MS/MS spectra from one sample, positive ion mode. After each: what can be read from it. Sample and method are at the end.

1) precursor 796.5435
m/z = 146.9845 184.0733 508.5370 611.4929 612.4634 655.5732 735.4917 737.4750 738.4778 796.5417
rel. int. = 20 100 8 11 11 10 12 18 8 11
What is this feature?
Ion formula probably C44H79NO9P+. A better scan would help confirm this. Retention 10.0 min.
Annotated peaks: m/z 146.9845 C4H4O4P+ | m/z 612.4634 C38H62NO5+ | m/z 735.4917 C42H72O8P+ loss of C2H7NO | m/z 737.4750 C41H70O9P+ loss of C3H9N | m/z 796.5417 C44H79NO9P+ (precursor)

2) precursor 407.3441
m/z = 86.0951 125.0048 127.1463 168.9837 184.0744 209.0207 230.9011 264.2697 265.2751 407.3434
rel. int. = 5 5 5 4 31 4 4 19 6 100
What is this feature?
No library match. Formula: undetermined. Low-mass fragments fit 127.1463 C9H19+, 86.0951 C5H12N+. Retention 8.6 min.

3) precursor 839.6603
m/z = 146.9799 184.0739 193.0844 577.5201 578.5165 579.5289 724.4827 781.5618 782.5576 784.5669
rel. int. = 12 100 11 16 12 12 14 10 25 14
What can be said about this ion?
Tentatively the lipid PC O-40:5 (C48H88NO7P, [M+NH4]+). A better scan would help confirm this. Retention 8.1 min.
Annotated peaks: m/z 193.0844 C11H13O3+

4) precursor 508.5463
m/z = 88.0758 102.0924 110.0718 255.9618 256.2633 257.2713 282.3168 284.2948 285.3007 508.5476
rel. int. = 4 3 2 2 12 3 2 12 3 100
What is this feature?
C34H70NO+; most likely C34H69NO as [M+H]+. No structure assigned. Retention 9.7 min.
Ranked candidates for C34H69NO [M+H]+: N-octadecylhexadecanamide, CCCCCCCCCCCCCCCCCCNC(=O)CCCCCCCCCCCCCCC, p=0.30 | N-hexadecyloctadecanamide, CCCCCCCCCCCCCCCCCC(=O)NCCCCCCCCCCCCCCCC, p=0.27 | none of these, p=0.43
Annotated peaks: m/z 88.0758 C4H10NO+ | m/z 102.0924 C5H12NO+ | m/z 256.2633 C16H34NO+ | m/z 282.3168 C19H40N+ | m/z 284.2948 C18H38NO+ | m/z 508.5476 C34H70NO+ (precursor)

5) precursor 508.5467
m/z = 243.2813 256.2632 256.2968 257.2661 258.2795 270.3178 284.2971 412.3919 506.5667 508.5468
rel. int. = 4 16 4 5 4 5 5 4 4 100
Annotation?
Ion formula probably C34H70NO+. A better scan would help confirm this. Retention 10.3 min.

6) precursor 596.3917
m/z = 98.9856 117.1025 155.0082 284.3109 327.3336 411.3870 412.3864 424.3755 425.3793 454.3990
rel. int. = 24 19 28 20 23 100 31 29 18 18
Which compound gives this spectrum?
Ion formula probably C29H59NO9P+. A better scan would help confirm this. Retention 9.3 min.

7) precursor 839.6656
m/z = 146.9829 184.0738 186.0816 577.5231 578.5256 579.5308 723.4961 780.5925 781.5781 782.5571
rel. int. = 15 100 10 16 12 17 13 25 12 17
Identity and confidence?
Tentatively the lipid PC O-40:5 (C48H88NO7P, [M+NH4]+). Retention 9.0 min.
Annotated peaks: m/z 146.9829 C4H4O4P+ | m/z 578.5256 C33H73NO4P+ | m/z 780.5925 C45H83NO7P+ loss of C3H9N | m/z 781.5781 C44H82N2O7P+ loss of C4H10

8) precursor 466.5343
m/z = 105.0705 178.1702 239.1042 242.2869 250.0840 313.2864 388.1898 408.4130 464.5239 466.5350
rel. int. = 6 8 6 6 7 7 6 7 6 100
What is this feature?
Ion formula probably C32H68N+. Retention 9.8 min.

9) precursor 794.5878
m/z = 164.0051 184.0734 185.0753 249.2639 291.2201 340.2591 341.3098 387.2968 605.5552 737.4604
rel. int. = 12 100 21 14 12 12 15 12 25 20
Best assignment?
Ion formula probably C42H85NO10P+. This ion alone may not settle the call. Retention 8.1 min.
Annotated peaks: m/z 340.2591 C16H39NO4P+

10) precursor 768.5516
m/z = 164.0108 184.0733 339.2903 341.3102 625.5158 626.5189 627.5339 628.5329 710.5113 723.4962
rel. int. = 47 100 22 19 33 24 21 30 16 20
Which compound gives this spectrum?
Ion formula probably C43H79NO8P+. Likely class: Glycerophospholipids. Retention 10.1 min.
Annotated peaks: m/z 164.0108 C4H7NO4P+ | m/z 627.5339 C41H71O4+ | m/z 710.5113 C40H73NO7P+ loss of C3H6O | m/z 723.4962 C41H72O8P+ loss of C2H7N

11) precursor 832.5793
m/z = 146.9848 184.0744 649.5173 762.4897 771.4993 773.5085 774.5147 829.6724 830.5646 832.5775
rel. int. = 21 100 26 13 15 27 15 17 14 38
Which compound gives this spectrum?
Tentatively the lipid PC 40:7 (C48H82NO8P, [M+H]+). A better scan would help confirm this. Retention 10.5 min.
Annotated peaks: m/z 146.9848 C4H4O4P+ | m/z 773.5085 C45H74O8P+ loss of C3H9N | m/z 832.5775 C48H83NO8P+ (precursor)

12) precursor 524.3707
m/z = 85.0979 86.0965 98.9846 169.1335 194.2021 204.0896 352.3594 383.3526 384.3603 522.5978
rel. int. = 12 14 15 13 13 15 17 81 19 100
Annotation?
Ion formula probably C26H55NO7P+. Retention 8.4 min.

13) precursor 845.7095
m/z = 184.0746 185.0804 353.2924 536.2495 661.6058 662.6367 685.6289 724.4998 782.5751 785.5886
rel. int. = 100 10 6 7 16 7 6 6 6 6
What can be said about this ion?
Likely the lipid PC O-40:2 (C48H94NO7P, [M+NH4]+). Retention 8.0 min.

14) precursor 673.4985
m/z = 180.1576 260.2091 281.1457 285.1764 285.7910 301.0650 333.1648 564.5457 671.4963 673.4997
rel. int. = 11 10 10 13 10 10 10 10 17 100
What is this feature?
Ion formula probably C39H70NaO7+. This ion alone may not settle the call. Retention 10.4 min.

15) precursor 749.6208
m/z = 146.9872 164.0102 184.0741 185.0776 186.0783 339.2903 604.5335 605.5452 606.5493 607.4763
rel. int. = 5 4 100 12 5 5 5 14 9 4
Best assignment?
Ion formula probably C41H86N2O7P+. A better scan would help confirm this. Retention 9.4 min.
Annotated peaks: m/z 164.0102 C4H7NO4P+ | m/z 607.4763 C32H68N2O6P+

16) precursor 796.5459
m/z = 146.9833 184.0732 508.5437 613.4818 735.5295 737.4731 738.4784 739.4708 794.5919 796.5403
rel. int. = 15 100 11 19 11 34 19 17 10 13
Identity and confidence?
C44H79NO9P+; most likely C44H78NO9P as [M+H]+. No structure assigned. Likely class: Glycerophospholipids. Retention 9.0 min.
Annotated peaks: m/z 146.9833 C4H4O4P+ | m/z 508.5437 C34H70NO+ | m/z 735.5295 C43H76O7P+ loss of CH3NO2 | m/z 737.4731 C41H70O9P+ loss of C3H9N | m/z 796.5403 C44H79NO9P+ (precursor)

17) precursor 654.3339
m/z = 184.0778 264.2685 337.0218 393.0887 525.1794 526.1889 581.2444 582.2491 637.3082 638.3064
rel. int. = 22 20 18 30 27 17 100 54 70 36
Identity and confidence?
Ion formula probably C33H54NO8P2+. This spectrum alone may not be enough to confirm it. Retention 8.7 min.
Annotated peaks: m/z 264.2685 C18H34N+ | m/z 525.1794 C25H35O8P2+ | m/z 581.2444 C29H43O8P2+ loss of C4H11N | m/z 637.3082 C33H51O8P2+ loss of NH3

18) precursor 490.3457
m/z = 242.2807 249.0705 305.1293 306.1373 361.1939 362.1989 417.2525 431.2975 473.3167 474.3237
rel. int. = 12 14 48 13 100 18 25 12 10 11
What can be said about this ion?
Ion formula probably C31H44N3O2+. A better scan would help confirm this. Retention 9.8 min.

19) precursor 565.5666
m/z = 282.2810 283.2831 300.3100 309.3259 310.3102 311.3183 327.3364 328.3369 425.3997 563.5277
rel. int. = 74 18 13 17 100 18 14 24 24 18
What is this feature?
Ion formula probably C36H73N2O2+. Retention 10.4 min.

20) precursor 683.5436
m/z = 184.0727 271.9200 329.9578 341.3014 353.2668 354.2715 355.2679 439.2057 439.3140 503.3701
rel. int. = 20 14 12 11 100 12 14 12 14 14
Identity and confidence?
The ion is C38H76NaO8+. A better scan would help confirm this. Retention 8.4 min.
Annotated peaks: m/z 341.3014 C21H41O3+

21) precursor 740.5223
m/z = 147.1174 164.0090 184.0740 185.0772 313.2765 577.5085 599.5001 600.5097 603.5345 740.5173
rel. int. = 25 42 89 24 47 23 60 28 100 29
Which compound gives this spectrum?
Ion formula probably C41H75NO8P+. Likely class: Glycerophospholipids. Retention 10.1 min.
Annotated peaks: m/z 147.1174 C11H15+ | m/z 164.0090 C4H7NO4P+ | m/z 599.5001 C39H67O4+ | m/z 600.5097 C35H71NO4P+ | m/z 603.5345 C39H71O4+ | m/z 740.5173 C41H75NO8P+ (precursor)

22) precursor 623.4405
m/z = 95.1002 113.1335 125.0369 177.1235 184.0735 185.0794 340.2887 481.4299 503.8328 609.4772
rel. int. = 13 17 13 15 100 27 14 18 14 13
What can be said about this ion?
Tentatively the lipid PC 23:1 (C31H60NO8P, [M+NH4]+). A better scan would help confirm this. Retention 8.5 min.
Annotated peaks: m/z 177.1235 C7H17N2O3+

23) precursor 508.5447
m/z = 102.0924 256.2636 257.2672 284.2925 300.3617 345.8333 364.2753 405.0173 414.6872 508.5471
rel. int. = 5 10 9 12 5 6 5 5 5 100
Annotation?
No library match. Formula: undetermined. Low-mass fragments fit 102.0924 C5H12NO+. Retention 8.7 min.

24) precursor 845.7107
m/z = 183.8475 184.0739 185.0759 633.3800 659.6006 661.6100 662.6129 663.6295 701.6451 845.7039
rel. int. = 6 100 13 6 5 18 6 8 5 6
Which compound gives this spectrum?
Tentatively the lipid PC O-40:2 (C48H94NO7P, [M+NH4]+). Retention 8.6 min.

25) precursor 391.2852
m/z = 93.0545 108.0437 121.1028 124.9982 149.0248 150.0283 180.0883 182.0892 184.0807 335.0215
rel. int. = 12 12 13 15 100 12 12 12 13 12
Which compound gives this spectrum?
The ion is C24H39O4+. Much of the strong signal is not assigned to this ion. Retention 9.8 min.

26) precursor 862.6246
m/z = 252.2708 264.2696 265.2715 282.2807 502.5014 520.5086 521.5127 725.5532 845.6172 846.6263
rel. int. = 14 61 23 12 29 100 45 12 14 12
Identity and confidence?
C46H88NO13+; most likely C46H87NO13 as [M+H]+. No structure assigned. Likely class: Sphingolipids. Retention 10.4 min.
Annotated peaks: m/z 264.2696 C18H34N+ | m/z 520.5086 C34H66NO2+ | m/z 725.5532 C42H77O9+

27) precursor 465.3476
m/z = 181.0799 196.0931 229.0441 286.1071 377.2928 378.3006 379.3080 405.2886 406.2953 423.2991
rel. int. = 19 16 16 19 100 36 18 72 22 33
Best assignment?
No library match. Formula: undetermined. Neutral losses: C3H6 to 423.2991. Retention 9.7 min.

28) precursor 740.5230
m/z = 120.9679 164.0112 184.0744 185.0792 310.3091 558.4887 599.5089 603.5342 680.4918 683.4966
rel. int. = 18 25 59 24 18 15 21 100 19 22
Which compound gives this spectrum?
Ion formula probably C41H75NO8P+. Likely class: Glycerophospholipids. Retention 9.4 min.
Annotated peaks: m/z 120.9679 C2H2O4P+ | m/z 310.3091 C20H40NO+ | m/z 558.4887 C36H64NO3+ | m/z 603.5342 C39H71O4+ | m/z 683.4966 C39H72O7P+ loss of C2H3NO

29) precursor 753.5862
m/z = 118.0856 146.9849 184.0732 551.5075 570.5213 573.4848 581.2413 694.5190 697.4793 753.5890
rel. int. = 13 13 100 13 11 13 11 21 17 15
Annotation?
Ion formula probably C43H82N2O6P+. Retention 8.7 min.
Annotated peaks: m/z 118.0856 C5H12NO2+ | m/z 146.9849 C4H4O4P+ | m/z 570.5213 C38H68NO2+ | m/z 694.5190 C40H73NO6P+ loss of C3H9N | m/z 753.5890 C43H82N2O6P+ (precursor)

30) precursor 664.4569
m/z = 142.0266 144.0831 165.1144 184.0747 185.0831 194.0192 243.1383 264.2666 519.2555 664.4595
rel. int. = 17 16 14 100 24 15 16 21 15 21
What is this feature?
Tentatively the lipid PC 26:1;O (C34H66NO9P, [M+H]+). A better scan would help confirm this. Retention 8.3 min.
Annotated peaks: m/z 142.0266 C2H9NO4P+ | m/z 194.0192 C5H9NO5P+ | m/z 243.1383 C16H19O2+ | m/z 264.2666 C18H34N+ | m/z 664.4595 C34H67NO9P+ (precursor)

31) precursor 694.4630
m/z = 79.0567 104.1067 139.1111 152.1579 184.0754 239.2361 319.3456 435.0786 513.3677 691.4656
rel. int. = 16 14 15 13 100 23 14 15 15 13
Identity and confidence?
Tentatively the lipid PC 27:1;O2 (C35H68NO10P, [M+H]+). A better scan would help confirm this. Retention 8.1 min.
Annotated peaks: m/z 104.1067 C5H14NO+ | m/z 139.1111 C9H15O+ | m/z 239.2361 C16H31O+ | m/z 513.3677 C29H54O5P+

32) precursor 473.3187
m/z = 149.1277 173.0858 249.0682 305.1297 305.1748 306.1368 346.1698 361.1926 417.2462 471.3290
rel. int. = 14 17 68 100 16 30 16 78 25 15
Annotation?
The ion is C29H46O3P+. A better scan would help confirm this. Retention 9.7 min.

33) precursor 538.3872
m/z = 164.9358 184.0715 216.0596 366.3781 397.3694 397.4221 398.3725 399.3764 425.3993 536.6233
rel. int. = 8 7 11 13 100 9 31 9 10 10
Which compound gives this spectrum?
Ion formula probably C27H57NO7P+. Likely class: Glycerophospholipids. Retention 8.8 min.
Annotated peaks: m/z 397.3694 C25H49O3+

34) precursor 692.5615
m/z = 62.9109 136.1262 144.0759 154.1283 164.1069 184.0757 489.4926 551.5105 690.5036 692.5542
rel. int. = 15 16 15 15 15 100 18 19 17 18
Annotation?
The ion is C38H79NO7P+. A better scan would help confirm this. Retention 9.4 min.

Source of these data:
Source given for the study: Homo sapiens
MS platform: maXis
Preparation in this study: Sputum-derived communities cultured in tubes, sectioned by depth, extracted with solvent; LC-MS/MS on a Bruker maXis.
Material: sputum culture section
Data set: 3D WinCF Tubes
Tags: cystic fibrosis
MassIVE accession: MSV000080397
